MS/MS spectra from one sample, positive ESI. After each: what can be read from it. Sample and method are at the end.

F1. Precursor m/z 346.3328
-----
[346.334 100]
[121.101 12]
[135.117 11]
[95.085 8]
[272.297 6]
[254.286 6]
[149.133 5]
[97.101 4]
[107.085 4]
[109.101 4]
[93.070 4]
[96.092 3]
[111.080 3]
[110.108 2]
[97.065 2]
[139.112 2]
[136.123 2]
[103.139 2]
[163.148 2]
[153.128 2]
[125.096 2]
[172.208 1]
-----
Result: Formula candidates: C20H44NO3+ 0.18. Fragments with one fitting formula: 135.117 C10H15+, 121.101 C9H13+, 107.085 C8H11+, 97.101 C7H13+, 95.085 C7H11+. tR 22.8 min.

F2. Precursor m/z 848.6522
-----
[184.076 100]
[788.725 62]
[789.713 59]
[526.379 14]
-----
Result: Tentative composition C50H91NO7P+. tR 22.8 min.

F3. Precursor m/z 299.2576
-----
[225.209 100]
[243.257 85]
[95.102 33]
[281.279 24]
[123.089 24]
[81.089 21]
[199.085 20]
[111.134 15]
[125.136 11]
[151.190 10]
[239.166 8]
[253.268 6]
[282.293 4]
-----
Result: Tentative composition C18H35O3+. This scan alone may not settle the call. tR 22.8 min.

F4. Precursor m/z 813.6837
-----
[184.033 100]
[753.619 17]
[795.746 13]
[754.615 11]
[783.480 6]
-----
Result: Tentative composition C47H94N2O6P+. This scan alone may not settle the call. tR 22.8 min.

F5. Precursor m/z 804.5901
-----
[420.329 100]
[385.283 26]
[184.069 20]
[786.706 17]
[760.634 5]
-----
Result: Composition C47H83NO7P+; not identified further. This scan alone may not settle the call. tR 22.9 min.

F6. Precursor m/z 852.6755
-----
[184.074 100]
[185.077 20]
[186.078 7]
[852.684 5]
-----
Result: Probably PC O-42:5, C50H92NO7P, as [M+H]+. The selected precursor is its M+2 isotope peak. tR 23.0 min.

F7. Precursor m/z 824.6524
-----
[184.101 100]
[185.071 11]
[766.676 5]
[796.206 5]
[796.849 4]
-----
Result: Tentative composition C48H91NO7P+. This scan alone may not settle the call. tR 23.0 min.

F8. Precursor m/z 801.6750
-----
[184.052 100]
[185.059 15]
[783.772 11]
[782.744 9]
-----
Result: A weak lead: SM 41:2;O2, C46H91N2O6P, [M+H]+. The selected precursor is its M+2 isotope peak. tR 23.0 min.

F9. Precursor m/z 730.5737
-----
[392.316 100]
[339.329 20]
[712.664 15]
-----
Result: Composition C41H81NO7P+; not identified further. Likely class: Glycerophospholipids. This scan alone may not settle the call. tR 23.1 min.

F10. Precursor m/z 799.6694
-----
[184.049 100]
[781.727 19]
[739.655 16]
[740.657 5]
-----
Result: A weak lead: SM 41:2;O2, C46H91N2O6P, [M+H]+. This scan alone may not settle the call. tR 23.2 min.

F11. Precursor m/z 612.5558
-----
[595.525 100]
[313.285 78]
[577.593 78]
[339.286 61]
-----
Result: Tentative composition C37H74NO5+. Some main peaks are unassigned, so the spectrum may be mixed. tR 23.3 min.

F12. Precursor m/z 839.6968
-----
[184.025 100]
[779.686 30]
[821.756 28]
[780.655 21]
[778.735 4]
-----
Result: Composition C49H96N2O6P+; not identified further. This scan alone may not settle the call. tR 23.4 min.

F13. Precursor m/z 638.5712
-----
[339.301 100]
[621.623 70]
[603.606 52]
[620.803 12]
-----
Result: Tentative composition C39H76NO5+. This scan alone may not settle the call. Some main peaks are unassigned, so the spectrum may be mixed. tR 23.4 min.

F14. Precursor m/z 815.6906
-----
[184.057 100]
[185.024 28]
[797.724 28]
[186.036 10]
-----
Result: Tentative composition C47H94N2O6P+. The selected precursor is its M+2 isotope peak. tR 23.4 min.

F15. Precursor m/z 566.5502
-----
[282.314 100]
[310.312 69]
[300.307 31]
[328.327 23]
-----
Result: Composition C36H72NO3+; not identified further. tR 23.5 min.

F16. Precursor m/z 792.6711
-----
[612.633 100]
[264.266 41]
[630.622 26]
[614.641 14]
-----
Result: Tentative composition C48H90NO7+. tR 23.5 min.

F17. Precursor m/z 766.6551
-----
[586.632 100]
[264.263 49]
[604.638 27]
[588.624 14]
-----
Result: Composition C46H88NO7+; not identified further. This scan alone may not settle the call. tR 23.6 min.

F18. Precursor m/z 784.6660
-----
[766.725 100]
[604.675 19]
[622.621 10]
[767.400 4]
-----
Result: Composition C46H90NO8+; not identified further. This scan alone may not settle the call. Some main peaks are unassigned, so the spectrum may be mixed. tR 23.6 min.

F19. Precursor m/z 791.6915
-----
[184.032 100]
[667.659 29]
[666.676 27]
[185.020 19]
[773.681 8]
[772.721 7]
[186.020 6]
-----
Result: Tentative composition C45H94N2O6P+. The selected precursor is its M+2 isotope peak. tR 23.7 min.

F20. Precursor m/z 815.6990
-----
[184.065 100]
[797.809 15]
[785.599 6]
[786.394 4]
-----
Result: A weak lead: SM 42:1;O2, C47H95N2O6P, [M+H]+. tR 23.7 min.

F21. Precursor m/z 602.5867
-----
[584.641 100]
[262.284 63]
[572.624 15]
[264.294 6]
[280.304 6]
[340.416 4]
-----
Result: Composition C40H76NO2+; not identified further. This scan alone may not settle the call. Some main peaks are unassigned, so the spectrum may be mixed. tR 23.7 min.

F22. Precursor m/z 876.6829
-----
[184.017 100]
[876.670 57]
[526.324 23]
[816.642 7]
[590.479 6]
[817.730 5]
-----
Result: Tentative composition C52H95NO7P+. This scan alone may not settle the call. tR 23.8 min.

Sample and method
Mass spectrometer: LTQ Velos ETD
Study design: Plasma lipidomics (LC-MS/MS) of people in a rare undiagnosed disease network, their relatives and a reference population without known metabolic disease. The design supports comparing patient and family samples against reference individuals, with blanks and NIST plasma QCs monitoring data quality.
Run type: pooled QC
Method: LC-MS/MS lipidomics positive mode
Data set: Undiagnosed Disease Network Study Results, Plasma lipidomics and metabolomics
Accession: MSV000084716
